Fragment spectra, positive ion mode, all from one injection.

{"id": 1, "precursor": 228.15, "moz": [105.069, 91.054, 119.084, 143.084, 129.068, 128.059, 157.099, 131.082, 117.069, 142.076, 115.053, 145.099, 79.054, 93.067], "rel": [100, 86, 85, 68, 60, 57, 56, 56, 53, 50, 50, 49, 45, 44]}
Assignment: Unassigned. Observed at 1226 s.

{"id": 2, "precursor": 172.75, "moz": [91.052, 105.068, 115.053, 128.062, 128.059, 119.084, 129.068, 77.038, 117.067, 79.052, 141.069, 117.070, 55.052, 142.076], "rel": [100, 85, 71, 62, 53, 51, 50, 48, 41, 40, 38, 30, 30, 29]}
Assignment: No annotation. Observed at 1227 s.

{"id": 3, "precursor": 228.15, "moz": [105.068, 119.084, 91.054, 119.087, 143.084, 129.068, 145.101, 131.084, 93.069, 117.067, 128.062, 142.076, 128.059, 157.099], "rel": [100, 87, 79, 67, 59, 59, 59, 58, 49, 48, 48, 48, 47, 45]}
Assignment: No annotation. Observed at 1227 s.

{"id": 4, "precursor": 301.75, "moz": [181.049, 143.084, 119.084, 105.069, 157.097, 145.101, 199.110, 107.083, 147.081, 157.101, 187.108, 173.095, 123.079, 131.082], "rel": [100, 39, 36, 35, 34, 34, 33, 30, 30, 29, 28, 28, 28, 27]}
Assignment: Not annotated. Observed at 1227 s.

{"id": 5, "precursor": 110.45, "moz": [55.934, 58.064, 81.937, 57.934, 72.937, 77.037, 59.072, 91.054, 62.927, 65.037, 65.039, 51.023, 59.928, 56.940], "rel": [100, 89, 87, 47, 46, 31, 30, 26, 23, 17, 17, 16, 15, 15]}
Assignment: Unknown. Observed at 1228 s.

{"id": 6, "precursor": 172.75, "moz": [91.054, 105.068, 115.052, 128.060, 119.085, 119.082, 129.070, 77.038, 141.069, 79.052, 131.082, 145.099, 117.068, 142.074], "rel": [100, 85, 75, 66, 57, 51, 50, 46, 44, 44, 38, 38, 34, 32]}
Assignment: No confident match or formula. Observed at 1228 s.

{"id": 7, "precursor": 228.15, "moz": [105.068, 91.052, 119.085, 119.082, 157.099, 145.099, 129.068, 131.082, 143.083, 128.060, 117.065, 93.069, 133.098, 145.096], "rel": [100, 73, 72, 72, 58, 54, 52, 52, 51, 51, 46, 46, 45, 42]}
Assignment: Small ions: 119.085 C9H11+. Observed at 1228 s.

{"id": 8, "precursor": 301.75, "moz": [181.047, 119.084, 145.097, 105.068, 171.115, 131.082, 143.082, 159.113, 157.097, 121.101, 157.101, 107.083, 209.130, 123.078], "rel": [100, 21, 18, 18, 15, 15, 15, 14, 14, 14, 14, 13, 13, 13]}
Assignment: No confident match or formula. Observed at 1228 s.

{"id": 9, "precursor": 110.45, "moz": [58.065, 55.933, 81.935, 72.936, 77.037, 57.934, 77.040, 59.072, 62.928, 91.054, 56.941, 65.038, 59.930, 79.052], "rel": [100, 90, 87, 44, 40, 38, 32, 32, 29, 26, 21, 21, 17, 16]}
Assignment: Not annotated. Observed at 1228 s.

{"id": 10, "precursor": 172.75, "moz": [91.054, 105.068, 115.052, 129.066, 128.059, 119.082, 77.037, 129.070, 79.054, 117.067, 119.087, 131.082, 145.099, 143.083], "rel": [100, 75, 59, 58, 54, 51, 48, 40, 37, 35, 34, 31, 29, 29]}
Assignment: No confident match or formula. Observed at 1228 s.

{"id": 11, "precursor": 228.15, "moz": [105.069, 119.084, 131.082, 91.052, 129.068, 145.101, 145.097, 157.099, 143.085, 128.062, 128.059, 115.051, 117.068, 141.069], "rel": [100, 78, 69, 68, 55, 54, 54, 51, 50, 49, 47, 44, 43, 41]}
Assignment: No annotation. Observed at 1228 s.

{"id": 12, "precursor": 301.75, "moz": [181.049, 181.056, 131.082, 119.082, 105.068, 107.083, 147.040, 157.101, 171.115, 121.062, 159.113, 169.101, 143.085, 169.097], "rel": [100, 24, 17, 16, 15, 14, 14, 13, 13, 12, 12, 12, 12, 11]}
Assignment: No confident match or formula. Observed at 1228 s.

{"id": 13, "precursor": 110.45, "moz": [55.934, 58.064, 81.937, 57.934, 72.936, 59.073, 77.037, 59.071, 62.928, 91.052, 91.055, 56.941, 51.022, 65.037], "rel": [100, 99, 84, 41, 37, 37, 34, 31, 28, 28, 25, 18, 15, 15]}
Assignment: No confident match or formula. Observed at 1229 s.

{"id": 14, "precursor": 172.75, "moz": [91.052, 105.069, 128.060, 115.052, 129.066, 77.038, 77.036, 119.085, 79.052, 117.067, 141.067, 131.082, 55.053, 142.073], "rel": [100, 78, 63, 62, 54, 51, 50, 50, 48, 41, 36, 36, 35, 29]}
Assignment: No confident match or formula. Observed at 1229 s.

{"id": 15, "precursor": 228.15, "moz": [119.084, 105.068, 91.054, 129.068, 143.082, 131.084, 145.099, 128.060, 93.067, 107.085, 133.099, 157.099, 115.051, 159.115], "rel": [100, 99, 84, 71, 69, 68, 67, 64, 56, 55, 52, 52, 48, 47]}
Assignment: Not annotated. Observed at 1229 s.

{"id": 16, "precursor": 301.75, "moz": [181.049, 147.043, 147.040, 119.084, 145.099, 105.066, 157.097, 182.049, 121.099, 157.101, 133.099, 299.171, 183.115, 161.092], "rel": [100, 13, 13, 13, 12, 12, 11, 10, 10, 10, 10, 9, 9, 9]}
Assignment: Unknown. Observed at 1229 s.

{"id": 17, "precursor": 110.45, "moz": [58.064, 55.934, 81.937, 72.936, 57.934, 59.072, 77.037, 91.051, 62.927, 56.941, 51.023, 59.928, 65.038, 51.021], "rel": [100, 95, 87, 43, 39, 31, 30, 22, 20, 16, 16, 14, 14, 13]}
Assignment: Not annotated. Observed at 1230 s.

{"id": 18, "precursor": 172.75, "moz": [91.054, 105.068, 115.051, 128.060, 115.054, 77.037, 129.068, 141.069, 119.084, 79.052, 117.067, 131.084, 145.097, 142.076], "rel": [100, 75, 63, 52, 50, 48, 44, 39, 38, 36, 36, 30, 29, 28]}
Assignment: Unassigned. Observed at 1230 s.

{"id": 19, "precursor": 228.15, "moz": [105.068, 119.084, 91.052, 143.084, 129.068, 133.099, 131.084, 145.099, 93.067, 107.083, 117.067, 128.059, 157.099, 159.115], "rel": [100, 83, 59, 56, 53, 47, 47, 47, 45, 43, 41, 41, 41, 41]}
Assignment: Unassigned. Observed at 1230 s.

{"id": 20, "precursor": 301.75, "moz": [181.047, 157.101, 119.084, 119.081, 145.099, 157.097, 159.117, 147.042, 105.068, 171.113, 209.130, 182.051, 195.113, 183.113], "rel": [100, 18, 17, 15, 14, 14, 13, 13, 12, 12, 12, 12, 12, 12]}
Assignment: Unknown. Observed at 1230 s.

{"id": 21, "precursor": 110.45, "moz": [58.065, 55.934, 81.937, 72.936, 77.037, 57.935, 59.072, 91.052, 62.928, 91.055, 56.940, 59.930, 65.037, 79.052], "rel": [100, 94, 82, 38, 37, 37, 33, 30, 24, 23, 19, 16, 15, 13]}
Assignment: No confident match or formula. Observed at 1230 s.

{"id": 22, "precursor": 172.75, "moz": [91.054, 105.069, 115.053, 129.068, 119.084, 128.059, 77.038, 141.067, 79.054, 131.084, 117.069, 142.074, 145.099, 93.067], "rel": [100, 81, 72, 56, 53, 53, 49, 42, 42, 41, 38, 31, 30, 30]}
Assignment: Unassigned. Observed at 1230 s.

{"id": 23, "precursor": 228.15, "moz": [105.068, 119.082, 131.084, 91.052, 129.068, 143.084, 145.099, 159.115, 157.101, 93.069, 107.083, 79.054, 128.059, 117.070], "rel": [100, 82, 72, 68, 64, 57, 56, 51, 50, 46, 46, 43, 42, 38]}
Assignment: Small ions: 117.070 C9H9+. Observed at 1230 s.

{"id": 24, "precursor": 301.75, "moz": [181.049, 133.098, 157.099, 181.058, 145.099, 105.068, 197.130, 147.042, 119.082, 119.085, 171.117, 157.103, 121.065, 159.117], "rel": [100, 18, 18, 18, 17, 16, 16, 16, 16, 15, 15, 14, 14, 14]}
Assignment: No annotation. Observed at 1230 s.

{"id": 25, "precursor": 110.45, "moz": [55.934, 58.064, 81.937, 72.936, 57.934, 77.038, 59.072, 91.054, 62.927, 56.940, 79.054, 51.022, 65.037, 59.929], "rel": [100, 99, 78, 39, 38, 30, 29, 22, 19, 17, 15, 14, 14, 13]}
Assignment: No annotation. Observed at 1231 s.

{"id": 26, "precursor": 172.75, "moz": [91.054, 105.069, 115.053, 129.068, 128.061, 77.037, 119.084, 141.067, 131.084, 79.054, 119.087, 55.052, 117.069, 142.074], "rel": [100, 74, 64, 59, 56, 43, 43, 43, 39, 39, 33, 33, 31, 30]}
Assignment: Unknown. Observed at 1231 s.

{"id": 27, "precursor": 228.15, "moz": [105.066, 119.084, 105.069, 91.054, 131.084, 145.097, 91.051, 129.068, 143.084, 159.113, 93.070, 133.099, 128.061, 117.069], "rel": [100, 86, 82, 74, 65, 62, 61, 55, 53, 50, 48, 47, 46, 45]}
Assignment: Small ions: 93.070 C7H9+. Observed at 1231 s.

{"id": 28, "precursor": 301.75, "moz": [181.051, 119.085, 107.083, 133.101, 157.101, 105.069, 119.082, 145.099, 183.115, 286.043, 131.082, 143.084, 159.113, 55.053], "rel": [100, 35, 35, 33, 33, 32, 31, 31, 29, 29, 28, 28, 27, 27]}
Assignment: No annotation. Observed at 1231 s.

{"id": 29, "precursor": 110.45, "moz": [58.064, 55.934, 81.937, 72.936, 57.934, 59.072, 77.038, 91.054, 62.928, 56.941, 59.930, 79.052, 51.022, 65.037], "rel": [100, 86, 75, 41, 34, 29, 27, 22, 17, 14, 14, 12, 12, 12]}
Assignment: No confident match or formula. Observed at 1232 s.

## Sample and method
Study organism: Water
Study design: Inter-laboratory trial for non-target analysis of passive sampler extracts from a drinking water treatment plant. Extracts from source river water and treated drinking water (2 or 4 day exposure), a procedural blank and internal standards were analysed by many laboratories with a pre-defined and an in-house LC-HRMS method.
Method: in-house method, reversed-phase LC-HRMS
Material: river water passive sampler extract
Repository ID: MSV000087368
